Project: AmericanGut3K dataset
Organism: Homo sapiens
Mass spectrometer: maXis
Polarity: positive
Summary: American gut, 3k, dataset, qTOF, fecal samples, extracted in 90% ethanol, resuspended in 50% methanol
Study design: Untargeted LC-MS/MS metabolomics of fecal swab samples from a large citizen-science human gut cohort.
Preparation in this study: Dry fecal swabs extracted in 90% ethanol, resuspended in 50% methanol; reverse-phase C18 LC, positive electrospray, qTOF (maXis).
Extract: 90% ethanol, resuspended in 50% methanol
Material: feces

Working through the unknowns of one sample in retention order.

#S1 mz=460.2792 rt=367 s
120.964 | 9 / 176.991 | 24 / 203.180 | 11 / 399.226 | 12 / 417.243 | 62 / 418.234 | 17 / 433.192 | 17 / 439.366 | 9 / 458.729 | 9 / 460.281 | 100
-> Ion formula C21H44NNaO6P+; adduct and structure open. Another ion of the same compound would help confirm this.

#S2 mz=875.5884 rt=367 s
133.085 | 11 / 177.111 | 9 / 266.284 | 27 C18H36N+ / 267.293 | 15 / 284.292 | 7 / 300.289 | 6 C18H38NO2+ / 438.298 | 100 / 439.302 | 18 / 781.531 | 34 / 782.541 | 11
-> Likely the lipid LPE O-16:1 (C21H44NO6P, [2M+H]+). Another ion of the same compound would help confirm this.

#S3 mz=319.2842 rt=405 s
85.101 | 13 C6H13+ / 89.059 | 100 / 90.066 | 9 / 107.068 | 6 / 133.085 | 16 / 151.096 | 39 C6H15O4+ / 240.237 | 9 / 305.254 | 7 / 317.319 | 15 / 319.285 | 18 precursor
-> Ion C18H39O4+, likely [M+H]+ of C18H38O4; structure open. Class: Organooxygen compounds. A better scan would help confirm this.
Structure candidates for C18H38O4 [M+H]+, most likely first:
0.30 Triethylene Glycol Monododecyl Ether, CCCCCCCCCCCCOCCOCCOCCO
0.70 not listed

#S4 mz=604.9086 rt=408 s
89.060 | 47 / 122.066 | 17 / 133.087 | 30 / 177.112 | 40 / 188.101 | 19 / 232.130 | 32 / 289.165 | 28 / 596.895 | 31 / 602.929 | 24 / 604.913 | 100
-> Small ions: 89.060 C4H9O2+.

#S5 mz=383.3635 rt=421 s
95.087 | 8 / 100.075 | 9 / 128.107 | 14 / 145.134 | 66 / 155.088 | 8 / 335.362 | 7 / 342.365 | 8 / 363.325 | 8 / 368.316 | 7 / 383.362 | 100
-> Best ion formula, uncertain: C23H47N2O2+.

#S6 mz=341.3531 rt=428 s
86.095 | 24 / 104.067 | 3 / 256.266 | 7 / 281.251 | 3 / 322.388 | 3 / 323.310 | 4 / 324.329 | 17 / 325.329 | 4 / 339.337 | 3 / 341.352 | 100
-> Ion C21H45N2O+, likely [M+H]+ of C21H44N2O; structure open.

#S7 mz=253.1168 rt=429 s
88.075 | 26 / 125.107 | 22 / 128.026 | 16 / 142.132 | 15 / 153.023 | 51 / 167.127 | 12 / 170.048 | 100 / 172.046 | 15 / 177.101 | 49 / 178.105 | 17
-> Small ions: 125.107 C7H13N2+.

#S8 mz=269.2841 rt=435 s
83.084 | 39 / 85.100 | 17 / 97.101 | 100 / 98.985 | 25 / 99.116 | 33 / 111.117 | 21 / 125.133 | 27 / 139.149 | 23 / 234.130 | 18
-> Small ions: 111.117 C8H15+, 97.101 C7H13+.

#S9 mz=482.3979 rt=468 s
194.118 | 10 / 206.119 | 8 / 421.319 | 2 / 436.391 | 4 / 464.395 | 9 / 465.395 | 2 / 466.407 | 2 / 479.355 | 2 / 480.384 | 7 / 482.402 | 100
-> Precursor loses CH2O2 to 436.391.

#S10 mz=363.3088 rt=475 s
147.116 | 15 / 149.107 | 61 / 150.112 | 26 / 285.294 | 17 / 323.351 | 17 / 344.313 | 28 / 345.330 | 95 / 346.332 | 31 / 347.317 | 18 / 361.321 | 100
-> Small ions: 149.107 C9H13N2+, 147.116 C11H15+.

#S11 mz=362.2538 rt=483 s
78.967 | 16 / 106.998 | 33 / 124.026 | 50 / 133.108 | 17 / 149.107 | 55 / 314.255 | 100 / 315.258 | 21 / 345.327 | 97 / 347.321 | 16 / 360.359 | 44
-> Small ions: 149.107 C9H13N2+.

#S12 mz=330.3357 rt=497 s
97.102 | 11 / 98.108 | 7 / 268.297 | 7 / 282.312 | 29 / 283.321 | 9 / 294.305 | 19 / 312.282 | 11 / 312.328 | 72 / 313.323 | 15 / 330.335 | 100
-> Best ion formula, uncertain: C20H44NO2+. Another ion of the same compound would help confirm this.

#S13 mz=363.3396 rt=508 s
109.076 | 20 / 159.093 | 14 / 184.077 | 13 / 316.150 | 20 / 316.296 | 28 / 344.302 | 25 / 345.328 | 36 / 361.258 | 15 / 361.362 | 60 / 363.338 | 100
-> Precursor loses H2O to 345.328. Small ions: 109.076 C6H9N2+.

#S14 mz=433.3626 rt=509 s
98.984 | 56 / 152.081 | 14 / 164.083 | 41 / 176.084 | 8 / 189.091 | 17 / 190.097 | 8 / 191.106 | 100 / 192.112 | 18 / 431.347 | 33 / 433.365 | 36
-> Small ions: 152.081 C7H10N3O+.

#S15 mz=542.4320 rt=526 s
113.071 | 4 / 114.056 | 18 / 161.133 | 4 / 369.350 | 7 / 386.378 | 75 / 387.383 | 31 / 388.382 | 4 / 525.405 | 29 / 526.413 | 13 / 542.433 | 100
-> Precursor loses NH3 to 525.405. Small ions: 113.071 C5H9N2O+.

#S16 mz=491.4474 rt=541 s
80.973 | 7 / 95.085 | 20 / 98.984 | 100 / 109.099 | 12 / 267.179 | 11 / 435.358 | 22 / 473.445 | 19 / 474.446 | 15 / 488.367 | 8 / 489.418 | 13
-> Best ion formula, uncertain: C32H59O3+. A better scan would help confirm this. Some main peaks are unassigned, so the spectrum may be mixed.

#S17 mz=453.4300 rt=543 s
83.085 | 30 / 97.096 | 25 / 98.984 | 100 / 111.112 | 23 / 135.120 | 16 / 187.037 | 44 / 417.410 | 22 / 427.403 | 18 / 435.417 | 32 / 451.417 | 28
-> Best ion formula, uncertain: C29H57O3+. Some main peaks are unassigned, so the spectrum may be mixed.

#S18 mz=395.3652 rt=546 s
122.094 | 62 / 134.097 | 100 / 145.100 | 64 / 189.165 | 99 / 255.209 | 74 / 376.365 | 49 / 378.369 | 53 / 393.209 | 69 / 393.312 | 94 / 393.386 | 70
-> No annotation.

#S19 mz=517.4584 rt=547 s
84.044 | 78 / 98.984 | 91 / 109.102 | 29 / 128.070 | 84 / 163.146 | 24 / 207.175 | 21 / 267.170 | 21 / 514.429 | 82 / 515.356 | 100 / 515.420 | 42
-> Small ions: 128.070 C6H10NO2+, 84.044 C4H6NO+.

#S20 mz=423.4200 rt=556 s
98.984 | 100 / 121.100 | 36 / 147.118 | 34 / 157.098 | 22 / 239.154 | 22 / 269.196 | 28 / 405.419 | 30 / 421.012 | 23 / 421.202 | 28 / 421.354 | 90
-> Unknown.

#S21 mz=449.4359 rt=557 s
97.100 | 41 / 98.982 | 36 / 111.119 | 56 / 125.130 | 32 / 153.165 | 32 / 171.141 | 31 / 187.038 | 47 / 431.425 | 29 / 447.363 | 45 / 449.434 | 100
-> Best ion formula, uncertain: C30H57O2+. Another ion of the same compound would help confirm this. Some main peaks are unassigned, so the spectrum may be mixed.

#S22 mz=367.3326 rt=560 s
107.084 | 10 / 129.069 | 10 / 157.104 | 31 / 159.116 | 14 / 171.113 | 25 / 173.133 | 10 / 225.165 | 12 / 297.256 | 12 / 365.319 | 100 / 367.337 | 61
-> Small ions: 159.116 C12H15+.

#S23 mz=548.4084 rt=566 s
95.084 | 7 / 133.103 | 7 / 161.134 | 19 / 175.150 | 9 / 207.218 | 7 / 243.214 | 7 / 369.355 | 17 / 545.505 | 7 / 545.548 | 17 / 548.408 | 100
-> Unassigned.

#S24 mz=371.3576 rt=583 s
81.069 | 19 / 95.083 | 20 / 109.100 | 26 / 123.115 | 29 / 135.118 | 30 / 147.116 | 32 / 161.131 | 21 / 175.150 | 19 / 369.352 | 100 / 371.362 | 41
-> Small ions: 81.069 C6H9+.

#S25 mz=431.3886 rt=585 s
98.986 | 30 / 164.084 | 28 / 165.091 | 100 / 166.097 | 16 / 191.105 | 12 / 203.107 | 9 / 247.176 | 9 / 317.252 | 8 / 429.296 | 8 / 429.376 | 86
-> Ion formula C29H51O2+; adduct and structure open.

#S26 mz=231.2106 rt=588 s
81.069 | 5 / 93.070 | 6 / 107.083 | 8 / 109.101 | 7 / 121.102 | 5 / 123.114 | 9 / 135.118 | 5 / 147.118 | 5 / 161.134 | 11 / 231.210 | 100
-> Best ion formula, uncertain: C17H27+.

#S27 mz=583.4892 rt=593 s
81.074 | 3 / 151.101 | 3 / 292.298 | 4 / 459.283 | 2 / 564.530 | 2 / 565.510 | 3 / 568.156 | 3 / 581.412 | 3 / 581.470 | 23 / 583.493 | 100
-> No annotation.

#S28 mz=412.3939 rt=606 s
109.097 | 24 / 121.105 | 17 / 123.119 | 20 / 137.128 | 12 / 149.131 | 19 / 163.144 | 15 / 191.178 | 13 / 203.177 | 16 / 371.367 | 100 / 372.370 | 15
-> Best ion formula, uncertain: C29H50N+. Some main peaks are unassigned, so the spectrum may be mixed.

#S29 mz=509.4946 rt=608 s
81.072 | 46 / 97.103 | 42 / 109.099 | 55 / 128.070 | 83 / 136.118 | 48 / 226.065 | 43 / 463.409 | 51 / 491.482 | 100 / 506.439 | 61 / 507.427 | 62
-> Precursor loses H2O to 491.482.

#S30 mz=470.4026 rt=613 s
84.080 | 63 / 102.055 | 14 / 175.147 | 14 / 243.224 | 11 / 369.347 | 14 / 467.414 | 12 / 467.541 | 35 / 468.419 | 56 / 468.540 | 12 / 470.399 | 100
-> Small ions: 102.055 C4H8NO2+, 84.080 C5H10N+.

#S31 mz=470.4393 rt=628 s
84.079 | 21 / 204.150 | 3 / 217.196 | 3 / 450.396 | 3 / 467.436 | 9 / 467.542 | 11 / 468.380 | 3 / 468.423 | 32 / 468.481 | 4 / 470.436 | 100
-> Not annotated.

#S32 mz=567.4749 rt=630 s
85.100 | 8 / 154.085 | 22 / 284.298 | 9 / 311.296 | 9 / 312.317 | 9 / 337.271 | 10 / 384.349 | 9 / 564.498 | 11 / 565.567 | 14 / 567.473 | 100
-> Unknown.

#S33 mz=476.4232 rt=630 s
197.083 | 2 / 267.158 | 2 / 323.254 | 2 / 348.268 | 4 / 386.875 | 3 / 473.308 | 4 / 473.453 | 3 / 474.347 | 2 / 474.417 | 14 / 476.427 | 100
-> No confident match or formula.
